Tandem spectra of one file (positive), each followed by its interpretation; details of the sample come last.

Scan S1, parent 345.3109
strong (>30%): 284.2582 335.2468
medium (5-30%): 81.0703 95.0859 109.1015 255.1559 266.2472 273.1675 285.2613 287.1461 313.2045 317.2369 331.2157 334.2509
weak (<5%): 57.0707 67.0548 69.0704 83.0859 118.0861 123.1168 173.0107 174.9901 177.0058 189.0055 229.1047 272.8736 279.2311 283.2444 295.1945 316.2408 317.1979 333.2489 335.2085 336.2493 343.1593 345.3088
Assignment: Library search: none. No formula scored well. Fragments with one fitting formula: 109.1015 C8H13+, 95.0859 C7H11+, 81.0703 C6H9+. It comes off at 1952 s.

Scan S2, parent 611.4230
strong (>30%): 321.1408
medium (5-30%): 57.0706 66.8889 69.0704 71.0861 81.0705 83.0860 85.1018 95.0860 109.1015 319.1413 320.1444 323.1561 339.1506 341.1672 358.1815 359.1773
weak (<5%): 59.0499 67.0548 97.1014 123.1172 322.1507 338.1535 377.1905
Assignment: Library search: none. No formula scored well. Fragments with one fitting formula: 95.0860 C7H11+, 85.1018 C6H13+, 83.0860 C6H11+, 81.0705 C6H9+, 71.0861 C5H11+. It comes off at 1953 s.

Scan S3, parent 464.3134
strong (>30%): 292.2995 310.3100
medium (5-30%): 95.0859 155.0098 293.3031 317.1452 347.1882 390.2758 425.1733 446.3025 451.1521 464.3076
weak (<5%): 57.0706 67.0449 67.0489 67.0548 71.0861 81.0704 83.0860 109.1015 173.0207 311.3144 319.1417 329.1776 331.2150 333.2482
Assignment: Assigned ions: 95.0859 C7H11+, 57.0706 C4H9+. The ion is C23H47NO6P+. It comes off at 1953 s.

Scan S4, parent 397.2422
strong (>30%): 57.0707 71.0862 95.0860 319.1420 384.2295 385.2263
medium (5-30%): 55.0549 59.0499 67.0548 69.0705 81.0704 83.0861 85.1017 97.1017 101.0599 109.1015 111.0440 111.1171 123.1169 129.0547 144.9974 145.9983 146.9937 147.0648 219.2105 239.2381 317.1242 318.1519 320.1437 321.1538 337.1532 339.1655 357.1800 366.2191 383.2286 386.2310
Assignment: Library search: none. No formula scored well. Fragments with one fitting formula: 111.1171 C8H15+, 95.0860 C7H11+, 85.1017 C6H13+, 71.0862 C5H11+, 69.0705 C5H9+. It comes off at 1953 s.

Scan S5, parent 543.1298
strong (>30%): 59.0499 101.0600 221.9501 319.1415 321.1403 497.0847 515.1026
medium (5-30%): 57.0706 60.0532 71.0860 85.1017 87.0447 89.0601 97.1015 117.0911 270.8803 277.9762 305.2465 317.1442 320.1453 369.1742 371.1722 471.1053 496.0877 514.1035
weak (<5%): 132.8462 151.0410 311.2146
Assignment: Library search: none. No formula scored well. Fragments with one fitting formula: 117.0911 C6H13O2+, 101.0600 C5H9O2+, 89.0601 C4H9O2+, 87.0447 C4H7O2+, 85.1017 C6H13+. It comes off at 1953 s.

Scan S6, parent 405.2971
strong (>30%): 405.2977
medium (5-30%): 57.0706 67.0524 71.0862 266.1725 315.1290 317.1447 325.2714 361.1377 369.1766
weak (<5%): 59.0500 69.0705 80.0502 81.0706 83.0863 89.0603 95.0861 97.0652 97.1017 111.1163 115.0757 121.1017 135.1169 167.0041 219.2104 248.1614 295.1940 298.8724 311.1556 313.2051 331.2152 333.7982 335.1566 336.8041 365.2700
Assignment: The ion is C23H42NaO4+. Another ion of the same compound would help confirm this. It comes off at 1953 s.

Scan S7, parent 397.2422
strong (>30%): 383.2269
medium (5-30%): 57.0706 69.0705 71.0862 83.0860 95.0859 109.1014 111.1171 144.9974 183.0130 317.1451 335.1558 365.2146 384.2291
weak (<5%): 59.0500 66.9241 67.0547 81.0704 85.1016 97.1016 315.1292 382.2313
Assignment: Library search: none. No formula scored well. Fragments with one fitting formula: 111.1171 C8H15+, 95.0859 C7H11+, 83.0860 C6H11+, 71.0862 C5H11+, 69.0705 C5H9+. It comes off at 1953 s.

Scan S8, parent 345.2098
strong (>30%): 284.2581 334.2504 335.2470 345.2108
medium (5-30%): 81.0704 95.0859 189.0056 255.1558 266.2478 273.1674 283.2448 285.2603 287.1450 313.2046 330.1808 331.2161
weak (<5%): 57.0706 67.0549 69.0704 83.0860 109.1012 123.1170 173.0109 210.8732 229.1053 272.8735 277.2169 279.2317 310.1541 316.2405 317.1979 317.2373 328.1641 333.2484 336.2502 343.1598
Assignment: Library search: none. No formula scored well. Fragments with one fitting formula: 95.0859 C7H11+, 81.0704 C6H9+. It comes off at 1954 s.

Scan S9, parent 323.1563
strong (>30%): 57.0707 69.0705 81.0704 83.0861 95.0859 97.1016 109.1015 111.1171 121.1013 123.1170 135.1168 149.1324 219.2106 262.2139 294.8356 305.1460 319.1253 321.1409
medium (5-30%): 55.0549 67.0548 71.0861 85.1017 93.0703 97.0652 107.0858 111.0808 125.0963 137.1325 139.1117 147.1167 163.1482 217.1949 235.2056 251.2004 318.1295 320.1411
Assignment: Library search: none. No formula scored well. Mass differences fit H2O to 305.1460. Fragments with one fitting formula: 97.1016 C7H13+, 95.0859 C7H11+, 83.0861 C6H11+, 81.0704 C6H9+, 69.0705 C5H9+. It comes off at 1954 s.

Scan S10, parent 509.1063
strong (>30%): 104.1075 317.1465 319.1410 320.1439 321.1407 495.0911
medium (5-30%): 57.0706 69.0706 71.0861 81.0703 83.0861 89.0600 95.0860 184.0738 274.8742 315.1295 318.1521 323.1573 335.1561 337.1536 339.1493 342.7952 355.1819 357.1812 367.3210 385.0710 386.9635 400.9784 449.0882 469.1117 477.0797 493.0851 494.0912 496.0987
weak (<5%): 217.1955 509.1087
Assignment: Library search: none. No formula scored well. Fragments with one fitting formula: 104.1075 C5H14NO+, 95.0860 C7H11+, 83.0861 C6H11+, 71.0861 C5H11+, 69.0706 C5H9+. Often a marker: 104.1075 (choline); isomers are possible. It comes off at 1954 s.

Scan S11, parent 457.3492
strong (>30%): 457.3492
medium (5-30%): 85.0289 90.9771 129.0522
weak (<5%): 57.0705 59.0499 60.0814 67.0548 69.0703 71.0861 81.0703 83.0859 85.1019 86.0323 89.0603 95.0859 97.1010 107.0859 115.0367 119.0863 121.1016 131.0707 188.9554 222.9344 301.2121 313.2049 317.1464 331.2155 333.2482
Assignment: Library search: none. No formula scored well. Fragments with one fitting formula: 85.0289 C4H5O2+, 69.0703 C5H9+, 60.0814 C3H10N+, 59.0499 C3H7O+, 57.0705 C4H9+. Often a marker: 85.0289 (the acylcarnitine marker); isomers are possible. It comes off at 1955 s.

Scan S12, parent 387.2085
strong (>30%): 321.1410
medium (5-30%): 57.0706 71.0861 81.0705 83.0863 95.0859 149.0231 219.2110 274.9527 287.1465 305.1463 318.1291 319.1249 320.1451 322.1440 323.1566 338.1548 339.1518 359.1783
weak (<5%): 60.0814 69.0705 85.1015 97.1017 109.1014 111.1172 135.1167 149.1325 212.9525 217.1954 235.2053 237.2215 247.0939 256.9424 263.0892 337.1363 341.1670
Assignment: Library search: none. No formula scored well. Fragments with one fitting formula: 95.0859 C7H11+, 83.0863 C6H11+, 81.0705 C6H9+, 71.0861 C5H11+. It comes off at 1955 s.

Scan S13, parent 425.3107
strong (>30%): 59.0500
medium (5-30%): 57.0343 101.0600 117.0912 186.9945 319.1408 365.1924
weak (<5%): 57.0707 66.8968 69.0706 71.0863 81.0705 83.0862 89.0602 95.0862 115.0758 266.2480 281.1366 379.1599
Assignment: Main product ions: 117.0912 C6H13O2+, 101.0600 C5H9O2+, 59.0500 C3H7O+. [M+H]+ of C21H44O8; best candidate, uncertain: PPG (7), CC(O)COC(C)COC(C)COC(C)COC(C)COC(C)COC(C)CO. Class: Organooxygen compounds. (p = 0.69). It comes off at 1956 s.
Candidates for C21H44O8 [M+H]+, with the chance of each: PPG (7), CC(O)COC(C)COC(C)COC(C)COC(C)COC(C)COC(C)CO: 0.69 | not listed: 0.31

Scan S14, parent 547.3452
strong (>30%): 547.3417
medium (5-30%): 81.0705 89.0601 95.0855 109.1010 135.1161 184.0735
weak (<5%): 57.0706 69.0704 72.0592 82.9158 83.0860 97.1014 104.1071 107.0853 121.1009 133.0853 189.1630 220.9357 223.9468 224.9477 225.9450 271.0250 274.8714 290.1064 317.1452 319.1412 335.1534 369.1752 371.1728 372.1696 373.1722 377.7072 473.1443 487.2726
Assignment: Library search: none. No formula scored well. Fragments with one fitting formula: 109.1010 C8H13+, 104.1071 C5H14NO+, 95.0855 C7H11+, 89.0601 C4H9O2+, 81.0705 C6H9+. Often a marker: 104.1071 (choline), 89.0601 (polyethylene glycol unit); isomers are possible. It comes off at 1956 s.

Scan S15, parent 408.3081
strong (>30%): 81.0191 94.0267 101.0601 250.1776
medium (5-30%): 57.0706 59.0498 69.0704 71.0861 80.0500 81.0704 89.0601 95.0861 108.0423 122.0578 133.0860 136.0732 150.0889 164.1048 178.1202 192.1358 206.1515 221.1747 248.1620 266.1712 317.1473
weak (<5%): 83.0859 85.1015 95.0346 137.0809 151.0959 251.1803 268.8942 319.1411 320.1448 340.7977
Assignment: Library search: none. No formula scored well. Fragments with one fitting formula: 133.0860 C6H13O3+, 101.0601 C5H9O2+, 89.0601 C4H9O2+, 80.0500 C5H6N+, 57.0706 C4H9+. It comes off at 1957 s.

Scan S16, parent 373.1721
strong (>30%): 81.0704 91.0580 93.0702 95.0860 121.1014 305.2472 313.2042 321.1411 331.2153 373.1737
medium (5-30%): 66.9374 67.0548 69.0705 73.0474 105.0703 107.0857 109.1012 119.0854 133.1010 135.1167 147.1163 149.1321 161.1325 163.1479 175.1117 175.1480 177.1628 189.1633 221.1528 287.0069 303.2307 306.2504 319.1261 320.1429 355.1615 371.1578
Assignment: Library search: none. No formula scored well. Fragments with one fitting formula: 121.1014 C9H13+, 95.0860 C7H11+, 93.0702 C7H9+, 81.0704 C6H9+, 69.0705 C5H9+. It comes off at 1957 s.

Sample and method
Species: Vulcanidas insolatus
MS platform: Q Exactive
Preparation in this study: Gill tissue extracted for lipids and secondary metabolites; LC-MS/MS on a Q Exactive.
Material: gill tissue
Title: Bathymodiolus comp
